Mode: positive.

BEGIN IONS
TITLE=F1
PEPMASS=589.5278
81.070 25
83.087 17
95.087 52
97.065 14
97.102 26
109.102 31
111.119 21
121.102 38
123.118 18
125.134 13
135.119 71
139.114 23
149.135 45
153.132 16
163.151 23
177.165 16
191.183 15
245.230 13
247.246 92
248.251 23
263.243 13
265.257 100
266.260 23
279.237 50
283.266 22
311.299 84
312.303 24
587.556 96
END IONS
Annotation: Small ions: 139.114 C9H15O+, 125.134 C9H17+, 123.118 C9H15+, 121.102 C9H13+, 109.102 C8H13+, 97.102 C7H13+, 95.087 C7H11+, 83.087 C6H11+. tR 558 s.

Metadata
Sample origin: Homo sapiens
Acquired on: maXis
Preparation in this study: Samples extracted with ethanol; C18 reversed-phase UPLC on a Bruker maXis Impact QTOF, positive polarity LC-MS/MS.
Method: C18 RP-UPLC maXis Impact positive mode
Material: feces
Clinical group: healthy late preterm infant
